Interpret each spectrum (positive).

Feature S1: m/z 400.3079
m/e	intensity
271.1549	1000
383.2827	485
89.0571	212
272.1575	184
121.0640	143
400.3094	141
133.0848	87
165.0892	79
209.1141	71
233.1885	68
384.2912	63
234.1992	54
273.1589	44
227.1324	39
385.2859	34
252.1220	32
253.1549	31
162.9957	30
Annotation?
Ion formula C22H42NO5+; adduct and structure open. This scan alone may not settle the call. Retention 14.1 min.
Fragment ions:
m/z 271.1549 C14H23O5+
m/z 165.0892 C10H13O2+
m/z 121.0640 C8H9O+

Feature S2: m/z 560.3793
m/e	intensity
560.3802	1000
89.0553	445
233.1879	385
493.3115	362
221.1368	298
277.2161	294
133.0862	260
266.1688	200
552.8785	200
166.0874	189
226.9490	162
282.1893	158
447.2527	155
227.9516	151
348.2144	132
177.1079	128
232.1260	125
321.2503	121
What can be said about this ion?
Best ion formula, uncertain: C29H54NO9+. This spectrum alone may not be enough to confirm it. Retention 14.2 min.

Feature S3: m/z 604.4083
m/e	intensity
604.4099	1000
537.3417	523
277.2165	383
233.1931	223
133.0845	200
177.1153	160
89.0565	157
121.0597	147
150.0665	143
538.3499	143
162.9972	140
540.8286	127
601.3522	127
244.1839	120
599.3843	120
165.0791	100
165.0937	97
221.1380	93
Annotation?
Best ion formula, uncertain: C28H62NO10S+. This spectrum alone may not be enough to confirm it. Retention 14.2 min.
Fragment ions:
m/z 604.4099 C28H62NO10S+ (precursor)
m/z 537.3417 C27H53O8S+
m/z 233.1931 C13H29OS+
m/z 221.1380 C10H21O5+
m/z 165.0937 C7H17O2S+
m/z 133.0845 C6H13O3+

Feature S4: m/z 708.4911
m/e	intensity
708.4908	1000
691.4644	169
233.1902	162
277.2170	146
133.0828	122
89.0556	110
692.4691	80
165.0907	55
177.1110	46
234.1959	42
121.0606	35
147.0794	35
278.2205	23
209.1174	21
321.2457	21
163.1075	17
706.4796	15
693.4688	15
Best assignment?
Tentatively Octoxynol-11, CC(C)(C)CC(C)(C)c1ccc(OCCOCCOCCOCCOCCOCCOCCOCCOCCOCCOCCO)cc1 (C36H66O12, [M+NH4]+). Retention 14.2 min.
Candidates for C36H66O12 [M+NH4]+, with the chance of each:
Octoxynol-11, CC(C)(C)CC(C)(C)c1ccc(OCCOCCOCCOCCOCCOCCOCCOCCOCCOCCOCCO)cc1, p=0.51
CCCCCCCCc1ccc(OCCOCCOCCOCCOCCOCCOCCOCCOCCOCCOCCO)cc1, p=0.11
none of these, p=0.38
Fragment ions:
m/z 708.4908 C36H70NO12+ (precursor)
m/z 691.4644 C36H67O12+
m/z 277.2170 C18H29O2+
m/z 233.1902 C16H25O+
m/z 209.1174 C12H17O3+
m/z 177.1110 C8H17O4+
m/z 165.0907 C10H13O2+
m/z 147.0794 C10H11O+

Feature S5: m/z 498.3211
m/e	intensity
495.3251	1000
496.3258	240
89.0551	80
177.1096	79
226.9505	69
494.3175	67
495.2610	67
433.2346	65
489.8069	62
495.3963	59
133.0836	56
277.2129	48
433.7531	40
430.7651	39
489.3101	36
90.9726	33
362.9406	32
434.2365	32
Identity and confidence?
Best ion formula, uncertain: C23H49NO8P+. This spectrum alone may not be enough to confirm it. Some main peaks are unassigned, so the spectrum may be mixed. Retention 14.2 min.

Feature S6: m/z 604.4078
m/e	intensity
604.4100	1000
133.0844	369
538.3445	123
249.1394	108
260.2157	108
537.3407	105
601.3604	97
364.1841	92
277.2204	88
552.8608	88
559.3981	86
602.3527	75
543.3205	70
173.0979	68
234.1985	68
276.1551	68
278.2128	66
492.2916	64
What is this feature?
Best ion formula, uncertain: C28H62NO10S+. This spectrum alone may not be enough to confirm it. Retention 14.1 min.

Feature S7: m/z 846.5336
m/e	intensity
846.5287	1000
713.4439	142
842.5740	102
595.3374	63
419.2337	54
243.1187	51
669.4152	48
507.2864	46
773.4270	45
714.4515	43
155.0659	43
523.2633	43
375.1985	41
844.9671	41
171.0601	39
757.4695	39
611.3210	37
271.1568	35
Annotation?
Ion formula C36H80NO20+; adduct and structure open. Another ion of the same compound would help confirm this. Retention 14.1 min.

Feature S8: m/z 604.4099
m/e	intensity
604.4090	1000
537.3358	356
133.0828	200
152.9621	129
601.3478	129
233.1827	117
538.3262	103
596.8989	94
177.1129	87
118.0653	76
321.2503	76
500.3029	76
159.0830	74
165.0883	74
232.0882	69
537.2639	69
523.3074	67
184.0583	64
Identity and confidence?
Low-mass fragments fit 118.0653 C8H8N+. Retention 14.1 min.

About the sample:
Species: Citrus sinensis
Instrument: maXis 4G
Extract: ethanol (100%)
Material: leaf
Study: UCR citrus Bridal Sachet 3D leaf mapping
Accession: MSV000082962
